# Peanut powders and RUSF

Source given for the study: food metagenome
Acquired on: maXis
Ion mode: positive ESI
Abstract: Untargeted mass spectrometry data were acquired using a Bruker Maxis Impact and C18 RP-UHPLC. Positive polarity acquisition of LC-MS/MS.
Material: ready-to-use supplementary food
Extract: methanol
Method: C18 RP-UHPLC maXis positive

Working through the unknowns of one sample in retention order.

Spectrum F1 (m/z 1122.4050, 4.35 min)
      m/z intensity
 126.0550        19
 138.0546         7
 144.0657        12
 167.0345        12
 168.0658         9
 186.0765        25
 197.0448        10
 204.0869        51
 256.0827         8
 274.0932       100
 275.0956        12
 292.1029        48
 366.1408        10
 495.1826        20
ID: Small ions: 144.0657 C6H10NO3+, 138.0546 C7H8NO2+, 126.0550 C6H8NO2+.

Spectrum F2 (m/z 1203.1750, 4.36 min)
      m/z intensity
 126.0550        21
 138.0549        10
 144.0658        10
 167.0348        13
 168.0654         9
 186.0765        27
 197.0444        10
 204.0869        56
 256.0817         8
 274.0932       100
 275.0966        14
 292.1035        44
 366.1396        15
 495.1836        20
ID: Small ions: 168.0654 C8H10NO3+, 138.0549 C7H8NO2+, 126.0550 C6H8NO2+.

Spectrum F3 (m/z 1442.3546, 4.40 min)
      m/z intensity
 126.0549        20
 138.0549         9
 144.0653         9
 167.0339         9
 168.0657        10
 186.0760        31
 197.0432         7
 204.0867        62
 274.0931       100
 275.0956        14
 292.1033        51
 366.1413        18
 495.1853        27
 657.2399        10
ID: Small ions: 168.0657 C8H10NO3+, 144.0653 C6H10NO3+, 138.0549 C7H8NO2+, 126.0549 C6H8NO2+.

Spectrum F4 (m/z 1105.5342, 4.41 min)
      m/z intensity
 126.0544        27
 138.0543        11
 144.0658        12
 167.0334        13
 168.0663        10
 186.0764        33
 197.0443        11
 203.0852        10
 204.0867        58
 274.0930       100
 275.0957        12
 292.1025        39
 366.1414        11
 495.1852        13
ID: Small ions: 144.0658 C6H10NO3+.

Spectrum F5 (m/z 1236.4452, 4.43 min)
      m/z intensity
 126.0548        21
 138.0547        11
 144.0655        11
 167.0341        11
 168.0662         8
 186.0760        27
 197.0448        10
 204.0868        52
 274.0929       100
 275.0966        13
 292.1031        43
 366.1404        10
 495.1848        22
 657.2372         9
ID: Small ions: 144.0655 C6H10NO3+, 138.0547 C7H8NO2+, 126.0548 C6H8NO2+.

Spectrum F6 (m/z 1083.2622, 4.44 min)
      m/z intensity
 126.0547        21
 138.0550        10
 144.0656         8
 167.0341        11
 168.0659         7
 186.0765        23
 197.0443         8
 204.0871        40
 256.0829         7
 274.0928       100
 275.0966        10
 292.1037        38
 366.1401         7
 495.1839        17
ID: Small ions: 144.0656 C6H10NO3+, 138.0550 C7H8NO2+, 126.0547 C6H8NO2+.

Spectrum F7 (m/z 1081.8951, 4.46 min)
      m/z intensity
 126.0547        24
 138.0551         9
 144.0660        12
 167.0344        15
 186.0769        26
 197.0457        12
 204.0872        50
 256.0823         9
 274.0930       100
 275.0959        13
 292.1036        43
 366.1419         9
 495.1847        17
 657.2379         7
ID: Small ions: 138.0551 C7H8NO2+, 126.0547 C6H8NO2+.

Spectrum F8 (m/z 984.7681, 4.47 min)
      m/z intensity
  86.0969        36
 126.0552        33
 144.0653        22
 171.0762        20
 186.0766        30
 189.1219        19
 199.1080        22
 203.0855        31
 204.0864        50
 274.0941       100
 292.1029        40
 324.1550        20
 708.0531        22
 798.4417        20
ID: Small ions: 144.0653 C6H10NO3+, 126.0552 C6H8NO2+, 86.0969 C5H12N+.

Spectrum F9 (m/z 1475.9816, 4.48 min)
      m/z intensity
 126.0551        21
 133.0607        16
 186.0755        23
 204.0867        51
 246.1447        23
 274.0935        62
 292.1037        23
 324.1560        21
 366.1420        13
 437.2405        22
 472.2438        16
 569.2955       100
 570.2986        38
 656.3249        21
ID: Small ions: 126.0551 C6H8NO2+.

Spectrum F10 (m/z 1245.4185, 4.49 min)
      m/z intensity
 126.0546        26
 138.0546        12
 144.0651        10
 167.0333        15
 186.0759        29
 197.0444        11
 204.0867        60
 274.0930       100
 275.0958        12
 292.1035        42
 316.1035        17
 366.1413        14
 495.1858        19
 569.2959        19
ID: Small ions: 144.0651 C6H10NO3+, 138.0546 C7H8NO2+, 126.0546 C6H8NO2+.

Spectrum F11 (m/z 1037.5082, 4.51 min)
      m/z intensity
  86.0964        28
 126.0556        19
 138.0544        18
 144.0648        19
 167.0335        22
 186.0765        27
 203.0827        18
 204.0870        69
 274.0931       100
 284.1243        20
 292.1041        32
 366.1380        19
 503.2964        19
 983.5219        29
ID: Small ions: 144.0648 C6H10NO3+, 138.0544 C7H8NO2+, 86.0964 C5H12N+.

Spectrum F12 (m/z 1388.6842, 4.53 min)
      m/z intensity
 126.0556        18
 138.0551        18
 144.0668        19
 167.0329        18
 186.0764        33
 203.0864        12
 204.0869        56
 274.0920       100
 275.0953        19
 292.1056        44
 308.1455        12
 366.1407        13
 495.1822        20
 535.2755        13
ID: Small ions: 138.0551 C7H8NO2+.

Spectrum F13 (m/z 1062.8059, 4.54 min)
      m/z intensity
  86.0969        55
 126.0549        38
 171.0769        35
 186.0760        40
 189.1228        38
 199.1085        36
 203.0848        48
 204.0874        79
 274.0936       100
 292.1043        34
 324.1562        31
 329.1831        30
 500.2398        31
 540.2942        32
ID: Small ions: 126.0549 C6H8NO2+, 86.0969 C5H12N+.

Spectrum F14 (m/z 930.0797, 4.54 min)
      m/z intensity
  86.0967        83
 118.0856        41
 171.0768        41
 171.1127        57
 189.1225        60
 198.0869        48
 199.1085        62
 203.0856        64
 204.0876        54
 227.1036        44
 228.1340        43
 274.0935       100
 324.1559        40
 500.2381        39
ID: Small ions: 118.0856 C5H12NO2+, 86.0967 C5H12N+.

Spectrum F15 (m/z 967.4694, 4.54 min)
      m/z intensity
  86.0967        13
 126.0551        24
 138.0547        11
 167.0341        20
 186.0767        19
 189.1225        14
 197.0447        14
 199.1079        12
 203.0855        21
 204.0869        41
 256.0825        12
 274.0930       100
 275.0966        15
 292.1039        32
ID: Small ions: 138.0547 C7H8NO2+, 126.0551 C6H8NO2+, 86.0967 C5H12N+.

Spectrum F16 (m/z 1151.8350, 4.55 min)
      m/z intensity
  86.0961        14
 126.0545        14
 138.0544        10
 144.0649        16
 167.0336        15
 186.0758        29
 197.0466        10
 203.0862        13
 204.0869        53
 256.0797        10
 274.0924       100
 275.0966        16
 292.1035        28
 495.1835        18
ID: Small ions: 144.0649 C6H10NO3+, 126.0545 C6H8NO2+, 86.0961 C5H12N+.

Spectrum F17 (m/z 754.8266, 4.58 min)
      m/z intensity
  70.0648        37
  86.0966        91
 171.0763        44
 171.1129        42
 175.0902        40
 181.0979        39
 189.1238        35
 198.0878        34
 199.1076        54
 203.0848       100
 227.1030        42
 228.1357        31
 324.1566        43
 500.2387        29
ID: Small ions: 86.0966 C5H12N+, 70.0648 C4H8N+.

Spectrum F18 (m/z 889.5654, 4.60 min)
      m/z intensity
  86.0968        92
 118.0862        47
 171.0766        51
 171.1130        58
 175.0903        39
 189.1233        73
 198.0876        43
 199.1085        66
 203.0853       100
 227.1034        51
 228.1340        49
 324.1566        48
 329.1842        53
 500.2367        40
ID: Small ions: 118.0862 C5H12NO2+, 86.0968 C5H12N+.

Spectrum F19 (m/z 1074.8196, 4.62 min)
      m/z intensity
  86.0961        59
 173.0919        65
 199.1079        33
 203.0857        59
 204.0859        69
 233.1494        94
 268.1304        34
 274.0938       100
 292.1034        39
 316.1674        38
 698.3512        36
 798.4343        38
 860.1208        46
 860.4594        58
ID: Small ions: 86.0961 C5H12N+.

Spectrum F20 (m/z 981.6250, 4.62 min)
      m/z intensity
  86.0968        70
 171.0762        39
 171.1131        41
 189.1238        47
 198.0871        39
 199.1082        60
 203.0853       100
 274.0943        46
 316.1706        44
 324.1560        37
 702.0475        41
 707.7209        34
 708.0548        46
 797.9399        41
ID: Small ions: 86.0968 C5H12N+.

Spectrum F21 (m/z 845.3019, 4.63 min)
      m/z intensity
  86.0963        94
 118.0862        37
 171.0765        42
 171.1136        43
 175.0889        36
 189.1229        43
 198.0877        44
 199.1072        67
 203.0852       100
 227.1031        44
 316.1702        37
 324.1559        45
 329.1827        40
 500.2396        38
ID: Small ions: 118.0862 C5H12NO2+, 86.0963 C5H12N+.

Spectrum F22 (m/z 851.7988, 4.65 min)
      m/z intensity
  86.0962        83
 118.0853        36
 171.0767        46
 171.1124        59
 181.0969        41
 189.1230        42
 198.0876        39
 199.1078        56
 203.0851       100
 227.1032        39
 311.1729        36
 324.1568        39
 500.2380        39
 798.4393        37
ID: Small ions: 118.0853 C5H12NO2+, 86.0962 C5H12N+.

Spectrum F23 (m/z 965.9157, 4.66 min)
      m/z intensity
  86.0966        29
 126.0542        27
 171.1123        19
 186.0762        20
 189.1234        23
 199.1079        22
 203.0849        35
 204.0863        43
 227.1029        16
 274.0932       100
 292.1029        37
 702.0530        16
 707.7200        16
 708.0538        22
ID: Small ions: 86.0966 C5H12N+.

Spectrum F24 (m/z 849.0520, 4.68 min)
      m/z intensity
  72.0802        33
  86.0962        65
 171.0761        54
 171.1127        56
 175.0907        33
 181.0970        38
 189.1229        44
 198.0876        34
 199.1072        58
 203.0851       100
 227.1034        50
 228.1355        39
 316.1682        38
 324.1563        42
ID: Small ions: 86.0962 C5H12N+, 72.0802 C4H10N+.

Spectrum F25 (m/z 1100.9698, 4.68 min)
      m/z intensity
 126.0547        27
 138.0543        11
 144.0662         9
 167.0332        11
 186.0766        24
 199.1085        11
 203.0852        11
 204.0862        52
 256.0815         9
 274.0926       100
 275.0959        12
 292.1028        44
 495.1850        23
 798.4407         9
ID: Small ions: 126.0547 C6H8NO2+.

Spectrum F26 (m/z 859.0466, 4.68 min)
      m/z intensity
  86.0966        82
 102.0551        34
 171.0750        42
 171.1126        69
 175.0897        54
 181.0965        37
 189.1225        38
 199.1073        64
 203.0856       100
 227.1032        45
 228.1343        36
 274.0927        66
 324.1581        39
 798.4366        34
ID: Small ions: 171.0750 C7H11N2O3+, 102.0551 C4H8NO2+, 86.0966 C5H12N+.

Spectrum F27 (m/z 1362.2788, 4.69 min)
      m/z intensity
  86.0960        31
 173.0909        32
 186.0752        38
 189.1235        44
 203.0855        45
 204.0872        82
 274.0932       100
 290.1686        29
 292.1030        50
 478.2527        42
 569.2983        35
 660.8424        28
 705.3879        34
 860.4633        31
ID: Small ions: 173.0909 C7H13N2O3+, 86.0960 C5H12N+.

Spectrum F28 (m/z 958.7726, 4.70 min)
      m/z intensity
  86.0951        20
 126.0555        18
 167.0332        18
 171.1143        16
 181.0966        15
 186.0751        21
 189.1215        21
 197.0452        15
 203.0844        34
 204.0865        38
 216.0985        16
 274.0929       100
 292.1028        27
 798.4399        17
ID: Small ions: 86.0951 C5H12N+.

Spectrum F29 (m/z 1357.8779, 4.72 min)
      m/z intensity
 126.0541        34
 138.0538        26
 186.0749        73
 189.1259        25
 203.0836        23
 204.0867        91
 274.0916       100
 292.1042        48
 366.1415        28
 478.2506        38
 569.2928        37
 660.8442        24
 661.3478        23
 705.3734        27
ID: Unassigned.
